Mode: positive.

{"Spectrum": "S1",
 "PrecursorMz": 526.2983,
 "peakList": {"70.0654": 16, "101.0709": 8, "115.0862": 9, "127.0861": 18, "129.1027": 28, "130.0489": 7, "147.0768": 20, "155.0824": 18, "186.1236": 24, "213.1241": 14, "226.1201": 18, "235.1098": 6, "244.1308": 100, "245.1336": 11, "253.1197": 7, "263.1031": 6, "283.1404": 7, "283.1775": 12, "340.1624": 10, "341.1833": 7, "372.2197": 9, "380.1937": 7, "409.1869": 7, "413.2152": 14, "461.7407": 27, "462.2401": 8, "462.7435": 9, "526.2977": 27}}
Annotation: C23H40N7O7+; most likely C23H39N7O7 as [M+H]+. No structure assigned. This scan alone may not settle the call. Retention time: 0.6 min.
Candidates for C23H39N7O7 [M+H]+, with the chance of each: NCCCCC(N)C(=O)NCC(=O)N1CCCC1C(=O)N1CCCC1C(=O)NC(CCC(N)=O)C(=O)O (in silico), p=0.08 | NCCCCC(NC(=O)C1CCCN1C(=O)CN)C(=O)N1CCCC1C(=O)NC(CCC(N)=O)C(=O)O (in silico), p=0.04 | other, p=0.88
Peak formulas, by exact mass: 70.0654 = C4H8N+ | 101.0709 = C4H9N2O+ | 115.0862 = C5H11N2O+ | 129.1027 = C6H13N2O+ | 147.0768 = C5H11N2O3+ | 186.1236 = C8H16N3O2+ | 213.1241 = C10H17N2O3+ | 235.1098 = C12H15N2O3+ | 283.1404 = C12H19N4O4+ | 340.1624 = C14H22N5O5+ | 341.1833 = C15H25N4O5+ | 380.1937 = C17H26N5O5+ | 413.2152 = C17H29N6O6+ | 526.2977 = C23H40N7O7+ precursor

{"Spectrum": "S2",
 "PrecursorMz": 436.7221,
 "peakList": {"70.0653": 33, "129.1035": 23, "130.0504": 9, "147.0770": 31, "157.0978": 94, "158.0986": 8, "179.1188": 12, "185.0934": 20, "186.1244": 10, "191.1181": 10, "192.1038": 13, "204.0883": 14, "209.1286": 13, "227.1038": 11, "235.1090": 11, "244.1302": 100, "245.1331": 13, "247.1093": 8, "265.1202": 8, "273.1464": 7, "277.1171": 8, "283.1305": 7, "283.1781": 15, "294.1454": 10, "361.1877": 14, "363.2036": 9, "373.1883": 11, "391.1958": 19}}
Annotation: Small ions: 130.0504 C5H8NO3+, 129.1035 C6H13N2O+, 70.0653 C4H8N+. Formula: undetermined. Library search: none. Retention time: 0.6 min.

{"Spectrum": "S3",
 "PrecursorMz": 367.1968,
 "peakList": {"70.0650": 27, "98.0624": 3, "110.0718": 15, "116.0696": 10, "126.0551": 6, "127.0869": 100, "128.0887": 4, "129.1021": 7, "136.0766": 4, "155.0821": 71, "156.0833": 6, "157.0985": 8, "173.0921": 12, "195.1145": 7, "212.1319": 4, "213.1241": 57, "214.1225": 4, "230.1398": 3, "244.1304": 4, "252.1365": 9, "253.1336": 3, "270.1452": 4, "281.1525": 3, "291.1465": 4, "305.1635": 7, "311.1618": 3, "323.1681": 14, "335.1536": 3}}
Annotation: [M+H]+ of C17H26N4O5; a weak lead is NCC(=O)N1CCCC1C(=O)N1CCCC1C(=O)N1CCCC1C(=O)O or something close to it. Class: Polypeptides. Retention time: 0.6 min.
Candidates for C17H26N4O5 [M+H]+, with the chance of each: NCC(=O)N1CCCC1C(=O)N1CCCC1C(=O)N1CCCC1C(=O)O, p=0.62 | other, p=0.38
Peak formulas, by exact mass: 70.0650 = C4H8N+ | 110.0718 = C5H8N3+ | 126.0551 = C6H8NO2+ | 129.1021 = C6H13N2O+ | 157.0985 = C7H13N2O2+ | 173.0921 = C7H13N2O3+ | 213.1241 = C10H17N2O3+ | 270.1452 = C12H20N3O4+ (loss of C5H7NO)

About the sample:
Source: Homo sapiens
Instrument: maXis
Sample: extract: methanol; time: time point 7; material: saliva; method: Vials
Data set: SEED - Saliva Metabolomics
